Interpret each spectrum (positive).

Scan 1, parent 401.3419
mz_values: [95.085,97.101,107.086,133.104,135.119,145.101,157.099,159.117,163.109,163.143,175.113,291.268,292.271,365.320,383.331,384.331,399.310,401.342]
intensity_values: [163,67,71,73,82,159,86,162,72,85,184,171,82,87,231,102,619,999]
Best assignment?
Ion C27H45O2+, likely [M+H]+ of C27H44O2; structure open. A better scan would help confirm this. (p = 0.85). Retention time: 537 s.
Peak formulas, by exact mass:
  401.342: precursor
  383.331: C27H43O+ (H2O lost)
  365.320: C27H41+ (2 H2O lost)
  291.268: C20H35O+
  175.113: C12H15O+
  159.117: C12H15+
  145.101: C11H13+
  135.119: C10H15+
  107.086: C8H11+
  97.101: C7H13+
  95.085: C7H11+
Structure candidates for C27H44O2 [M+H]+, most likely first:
  46% 7-Oxocholesterol, CC(C)CCCC(C)C1CCC2C3C(=O)C=C4CC(O)CCC4(C)C3CCC12C
  9% CC(C)CCCC(C)C1CCC2C3C(=O)CC4CCC=C(O)C4(C)C3CCC12C
  6% CC(C)CCCC(C)C1CCC2C3=C(C(=O)CC21C)C1(C)CCC(O)CC1CC3
  4% Colestolone, CC(C)CCCC(C)C1CC(=O)C2=C3CCC4CC(O)CCC4(C)C3CCC21C
  35% other

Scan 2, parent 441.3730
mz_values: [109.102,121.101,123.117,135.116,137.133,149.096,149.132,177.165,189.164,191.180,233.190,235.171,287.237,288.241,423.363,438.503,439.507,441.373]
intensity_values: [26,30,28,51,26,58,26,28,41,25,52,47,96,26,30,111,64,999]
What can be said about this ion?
Composition C30H49O2+; not identified further. A better scan would help confirm this. (p = 0.98). Retention time: 537 s.
Peak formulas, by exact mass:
  441.373: precursor
  423.363: C30H47O+ (H2O lost)
  287.237: C20H31O+
  235.171: C15H23O2+
  233.190: C16H25O+
  191.180: C14H23+
  189.164: C14H21+
  177.165: C13H21+
  149.132: C11H17+
  149.096: C10H13O+
  137.133: C10H17+
  135.116: C10H15+
  123.117: C9H15+
  121.101: C9H13+
  109.102: C8H13+

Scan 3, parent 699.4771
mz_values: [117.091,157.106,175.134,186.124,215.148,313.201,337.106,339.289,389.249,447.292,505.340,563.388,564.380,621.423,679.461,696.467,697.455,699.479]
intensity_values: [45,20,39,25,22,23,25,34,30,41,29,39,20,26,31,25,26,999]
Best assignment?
A weak lead: PC 30:4, C38H68NO8P, [M+H]+. The selected precursor is its M+1 isotope peak. (p = 0.56). Retention time: 542 s.

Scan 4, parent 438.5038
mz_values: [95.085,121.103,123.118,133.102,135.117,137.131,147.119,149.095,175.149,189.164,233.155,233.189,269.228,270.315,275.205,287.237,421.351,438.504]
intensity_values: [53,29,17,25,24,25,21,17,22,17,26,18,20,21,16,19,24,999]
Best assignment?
Tentative composition C30H64N+. Retention time: 546 s.

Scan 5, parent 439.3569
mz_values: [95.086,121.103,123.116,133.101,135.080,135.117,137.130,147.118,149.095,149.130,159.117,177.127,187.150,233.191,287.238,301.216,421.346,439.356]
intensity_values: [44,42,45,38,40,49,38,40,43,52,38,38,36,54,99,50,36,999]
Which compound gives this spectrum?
Ion C30H47O2+, likely [M+H]+ of C30H46O2; structure open. (p = 0.81). Retention time: 549 s.
Peak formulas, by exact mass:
  439.356: precursor
  421.346: C30H45O+ (H2O lost)
  301.216: C20H29O2+
  287.238: C20H31O+
  233.191: C16H25O+
  187.150: C14H19+
  177.127: C12H17O+
  159.117: C12H15+
  149.095: C10H13O+
  147.118: C11H15+
  135.117: C10H15+
  135.080: C9H11O+
  133.101: C10H13+
  123.116: C9H15+
  121.103: C9H13+
  95.086: C7H11+
Structure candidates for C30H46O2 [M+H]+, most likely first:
  6% Olean-12-ene-3,11-dione, CC1(C)CCC2(C)CCC3(C)C(=CC(=O)C4C5(C)CCC(=O)C(C)(C)C5CCC43C)C2C1
  4% CC1CCC2(C)CCC3(C)C(=CC(=O)C4C5(C)CCC(=O)C(C)(C)C5CCC43C)C2C1C
  90% other

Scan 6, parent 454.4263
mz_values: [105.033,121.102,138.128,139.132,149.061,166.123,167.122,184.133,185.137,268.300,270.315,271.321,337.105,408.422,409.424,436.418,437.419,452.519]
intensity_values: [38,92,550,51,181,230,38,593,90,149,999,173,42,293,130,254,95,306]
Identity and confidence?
[M+H]+ of C28H55NO3; a weak lead is 10-(octadecylamino)-10-oxodecanoic acid, CCCCCCCCCCCCCCCCCCNC(=O)CCCCCCCCC(=O)O or something close to it. A better scan would help confirm this. (p = 0.63). Retention time: 554 s.
Peak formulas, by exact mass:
  436.418: C28H54NO2+ (H2O lost)
  408.422: C27H54NO+ (CH2O2 lost)
  270.315: C18H40N+
  268.300: C18H38N+
  184.133: C10H18NO2+
  166.123: C10H16NO+
  138.128: C9H16N+
  121.102: C9H13+
Structure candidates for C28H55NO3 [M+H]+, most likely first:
  63% 10-(octadecylamino)-10-oxodecanoic acid, CCCCCCCCCCCCCCCCCCNC(=O)CCCCCCCCC(=O)O
  37% other

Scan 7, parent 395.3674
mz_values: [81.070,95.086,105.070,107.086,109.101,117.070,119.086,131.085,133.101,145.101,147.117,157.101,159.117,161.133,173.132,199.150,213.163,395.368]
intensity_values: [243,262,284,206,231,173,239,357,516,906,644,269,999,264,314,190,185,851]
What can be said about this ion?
Tentative composition C29H47+. (p = 0.88). Retention time: 555 s.
Peak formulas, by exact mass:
  395.368: precursor
  213.163: C16H21+
  199.150: C15H19+
  173.132: C13H17+
  161.133: C12H17+
  159.117: C12H15+
  157.101: C12H13+
  147.117: C11H15+
  145.101: C11H13+
  133.101: C10H13+
  131.085: C10H11+
  119.086: C9H11+
  117.070: C9H9+
  109.101: C8H13+
  107.086: C8H11+
  105.070: C8H9+
  95.086: C7H11+
  81.070: C6H9+
Structure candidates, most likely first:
  19% Ikshusterol, CCC(CCC(C)C1CCC2C3C(O)C=C4CC(O)CCC4(C)C3CCC12C)C(C)C as [M+H-2H2O]+
  4% Stigmast-4-ene-3,6-diol, CCC(CCC(C)C1CCC2C3CC(O)C4=CC(O)CCC4(C)C3CCC12C)C(C)C as [M+H-2H2O]+
  4% CCC(CCC(C)C1CCC2C3C=CC4=CC=CCC4(C)C3CCC12C)C(C)C as [M+H]+
  73% other

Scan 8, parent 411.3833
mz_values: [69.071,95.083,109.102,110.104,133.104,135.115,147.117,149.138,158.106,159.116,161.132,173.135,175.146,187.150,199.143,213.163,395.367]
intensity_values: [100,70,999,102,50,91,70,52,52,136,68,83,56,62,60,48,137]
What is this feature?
Ion C26H51O3+, likely [M+H]+ of C26H50O3; structure open. A better scan would help confirm this. (p = 0.87). Retention time: 558 s.
Peak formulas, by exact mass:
  187.150: C14H19+
  173.135: C13H17+
  161.132: C12H17+
  159.116: C12H15+
  147.117: C11H15+
  135.115: C10H15+
  109.102: C8H13+
  69.071: C5H9+

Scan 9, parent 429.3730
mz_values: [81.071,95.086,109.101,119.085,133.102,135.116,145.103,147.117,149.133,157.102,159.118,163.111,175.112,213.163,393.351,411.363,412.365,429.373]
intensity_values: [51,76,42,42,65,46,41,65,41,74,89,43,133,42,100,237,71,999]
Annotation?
[M+H]+ of C29H48O2; a weak lead is CCC(CCC(C)C1CCC2C3C(=O)C=C4CC(O)CCC4(C)C3CCC12C)C(C)C or something close to it. (p = 0.51). Retention time: 565 s.
Peak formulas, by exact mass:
  429.373: precursor
  411.363: C29H47O+ (H2O lost)
  393.351: C29H45+ (2 H2O lost)
  213.163: C16H21+
  175.112: C12H15O+
  163.111: C11H15O+
  159.118: C12H15+
  157.102: C12H13+
  149.133: C11H17+
  147.117: C11H15+
  145.103: C11H13+
  135.116: C10H15+
  133.102: C10H13+
  119.085: C9H11+
  109.101: C8H13+
  95.086: C7H11+
  81.071: C6H9+
Structure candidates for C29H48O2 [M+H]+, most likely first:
  24% CCC(CCC(C)C1CCC2C3C(=O)C=C4CC(O)CCC4(C)C3CCC12C)C(C)C
  10% 6alpha-hydroxystigmast-4-en-3-one, CCC(CCC(C)C1CCC2C3CC(O)C4=CC(=O)CCC4(C)C3CCC12C)C(C)C
  5% CCC(CCC(C)C1CCC2C3C(C=O)=C4CC(O)CCC4(C)C3CCC12C)C(C)C
  61% other

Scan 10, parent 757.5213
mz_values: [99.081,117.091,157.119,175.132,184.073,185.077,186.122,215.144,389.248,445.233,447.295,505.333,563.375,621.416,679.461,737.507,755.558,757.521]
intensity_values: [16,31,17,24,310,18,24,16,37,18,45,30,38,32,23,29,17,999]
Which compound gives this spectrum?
Tentative composition C42H75N2NaO6P+. This ion alone may not settle the call. (p = 0.77). Retention time: 565 s.
Peak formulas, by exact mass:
  757.521: precursor
  215.144: C15H19O+
  175.132: C9H19O3+
  117.091: C6H13O2+
  99.081: C6H11O+

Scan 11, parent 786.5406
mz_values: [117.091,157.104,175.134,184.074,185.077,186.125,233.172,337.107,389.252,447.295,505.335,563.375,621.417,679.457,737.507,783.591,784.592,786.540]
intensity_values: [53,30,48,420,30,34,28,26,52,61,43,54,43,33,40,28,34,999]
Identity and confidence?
Tentative composition C44H78NNaO7P+. This ion alone may not settle the call. (p = 0.79). Retention time: 577 s.
Peak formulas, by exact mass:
  786.540: precursor
  233.172: C12H25O4+
  186.125: C11H17NNa+
  175.134: C9H19O3+
  117.091: C6H13O2+

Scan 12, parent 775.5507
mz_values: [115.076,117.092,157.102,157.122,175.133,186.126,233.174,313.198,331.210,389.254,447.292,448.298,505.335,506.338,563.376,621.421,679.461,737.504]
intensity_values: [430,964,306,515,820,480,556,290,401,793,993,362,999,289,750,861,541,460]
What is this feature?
Not annotated. Retention time: 580 s.

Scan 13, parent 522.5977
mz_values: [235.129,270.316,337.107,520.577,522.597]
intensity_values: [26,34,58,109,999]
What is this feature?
Composition C36H76N+; not identified further. Retention time: 587 s.

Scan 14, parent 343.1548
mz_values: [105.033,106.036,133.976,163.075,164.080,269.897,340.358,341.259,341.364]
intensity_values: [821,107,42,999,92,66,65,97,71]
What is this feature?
[M+H]+ of C20H22O5; a weak lead is Di(propylene glycol) dibenzoate, CC(COCC(C)OC(=O)c1ccccc1)OC(=O)c1ccccc1 or something close to it. A better scan would help confirm this. (p = 0.65). Retention time: 588 s.
Peak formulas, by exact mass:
  163.075: C10H11O2+
  105.033: C7H5O+
Structure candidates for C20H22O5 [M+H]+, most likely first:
  33% Di(propylene glycol) dibenzoate, CC(COCC(C)OC(=O)c1ccccc1)OC(=O)c1ccccc1
  15% 3-(3-benzoyloxypropoxy)propyl benzoate, O=C(OCCCOCCCOC(=O)c1ccccc1)c1ccccc1
  9% 2-(2-benzoyloxypropoxy)propyl benzoate, CC(COC(=O)c1ccccc1)OCC(C)OC(=O)c1ccccc1
  4% 3-(2-benzoyloxypropoxy)propyl benzoate, CC(COCCCOC(=O)c1ccccc1)OC(=O)c1ccccc1
  39% other

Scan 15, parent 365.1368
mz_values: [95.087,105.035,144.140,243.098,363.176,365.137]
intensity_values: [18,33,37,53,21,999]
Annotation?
Tentative composition C20H22NaO5+. (p = 0.90). Retention time: 589 s.
Peak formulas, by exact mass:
  365.137: precursor
  243.098: C13H16NaO3+
  105.035: C7H5O+
  95.087: C7H11+

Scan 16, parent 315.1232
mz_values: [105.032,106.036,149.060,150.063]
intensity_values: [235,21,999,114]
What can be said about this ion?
[M+H]+ of C18H18O5; probably Diethylene glycol dibenzoate, O=C(OCCOCCOC(=O)c1ccccc1)c1ccccc1 or a near isomer. (p = 0.89). Retention time: 595 s.
Peak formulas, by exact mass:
  149.060: C9H9O2+
  105.032: C7H5O+
Structure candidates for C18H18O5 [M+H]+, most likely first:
  42% Diethylene glycol dibenzoate, O=C(OCCOCCOC(=O)c1ccccc1)c1ccccc1
  58% other

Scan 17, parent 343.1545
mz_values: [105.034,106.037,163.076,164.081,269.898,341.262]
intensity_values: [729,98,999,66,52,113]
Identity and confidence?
[M+H]+ of C20H22O5; best candidate, uncertain: Di(propylene glycol) dibenzoate, CC(COCC(C)OC(=O)c1ccccc1)OC(=O)c1ccccc1. Likely class: Benzene and substituted derivatives. (p = 0.61). Retention time: 612 s.
Peak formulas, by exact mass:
  163.076: C10H11O2+
  105.034: C7H5O+
Structure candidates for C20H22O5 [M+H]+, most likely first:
  61% Di(propylene glycol) dibenzoate, CC(COCC(C)OC(=O)c1ccccc1)OC(=O)c1ccccc1
  11% 2-(2-benzoyloxypropoxy)propyl benzoate, CC(COC(=O)c1ccccc1)OCC(C)OC(=O)c1ccccc1
  10% 3-(3-benzoyloxypropoxy)propyl benzoate, O=C(OCCCOCCCOC(=O)c1ccccc1)c1ccccc1
  9% 2-(1-benzoyloxypropan-2-yloxy)propyl benzoate, CC(COC(=O)c1ccccc1)OC(C)COC(=O)c1ccccc1
  9% other

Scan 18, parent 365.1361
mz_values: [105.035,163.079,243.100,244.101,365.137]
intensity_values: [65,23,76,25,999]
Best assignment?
Tentative composition C20H22NaO5+. A better scan would help confirm this. (p = 0.87). Retention time: 622 s.
Peak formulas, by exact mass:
  365.137: precursor
  105.035: C7H5O+

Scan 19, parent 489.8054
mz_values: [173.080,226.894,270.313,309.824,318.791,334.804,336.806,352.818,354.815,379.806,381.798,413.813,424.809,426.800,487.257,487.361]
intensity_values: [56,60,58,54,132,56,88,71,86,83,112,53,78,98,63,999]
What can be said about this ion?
Reads as inorganic or metal-containing ion. (p = 0.80). Retention time: 627 s.

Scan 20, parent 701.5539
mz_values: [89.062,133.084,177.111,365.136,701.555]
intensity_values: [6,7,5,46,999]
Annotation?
Tentative composition C38H78NaO9+. This ion alone may not settle the call. Retention time: 634 s.

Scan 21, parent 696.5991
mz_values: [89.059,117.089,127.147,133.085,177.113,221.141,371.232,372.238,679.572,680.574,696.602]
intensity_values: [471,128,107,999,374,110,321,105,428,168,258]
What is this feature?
Ion C38H82NO9+, likely [M+NH4]+ of C38H78O9; structure open. Likely class: Organooxygen compounds. (p = 0.89). Retention time: 634 s.
Peak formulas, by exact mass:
  696.602: precursor
  679.572: C38H79O9+ (NH3 lost)
  127.147: C9H19+
Structure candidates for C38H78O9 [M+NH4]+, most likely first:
  17% CCCCCCCCCCCCCCCCCCCCCCOCCOCCOCCOCCOCCOCCOCCOCCO (in silico)
  83% other

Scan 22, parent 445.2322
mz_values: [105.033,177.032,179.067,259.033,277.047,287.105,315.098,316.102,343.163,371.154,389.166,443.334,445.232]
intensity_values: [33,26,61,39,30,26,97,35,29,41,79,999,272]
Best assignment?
Tentative composition C20H39NaO7P+. Some main peaks are unassigned, so the spectrum may be mixed. Retention time: 639 s.

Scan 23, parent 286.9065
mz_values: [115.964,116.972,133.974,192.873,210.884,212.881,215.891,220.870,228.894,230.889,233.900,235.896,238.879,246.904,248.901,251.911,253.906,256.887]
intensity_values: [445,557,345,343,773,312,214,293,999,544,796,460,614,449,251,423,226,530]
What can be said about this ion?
Reads as inorganic or metal-containing ion. (p = 0.80). Retention time: 646 s.

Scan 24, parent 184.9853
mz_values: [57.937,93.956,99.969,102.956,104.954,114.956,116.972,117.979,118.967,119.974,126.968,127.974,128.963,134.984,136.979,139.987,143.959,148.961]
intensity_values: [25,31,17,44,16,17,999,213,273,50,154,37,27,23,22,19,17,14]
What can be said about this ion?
Reads as inorganic or metal-containing ion. (p = 0.80). Retention time: 653 s.

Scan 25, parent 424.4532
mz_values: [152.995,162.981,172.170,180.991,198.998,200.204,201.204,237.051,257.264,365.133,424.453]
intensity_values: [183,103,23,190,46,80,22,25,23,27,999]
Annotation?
Tentative composition C28H58NO+. A better scan would help confirm this. Retention time: 654 s.

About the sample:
Organism: Homo sapiens
MS platform: maXis
Preparation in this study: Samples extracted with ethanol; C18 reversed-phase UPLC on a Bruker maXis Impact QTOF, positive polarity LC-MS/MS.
This injection: clinical group: healthy late preterm infant; material: oral cavity swab; method: C18 RP-UPLC maXis Impact positive mode
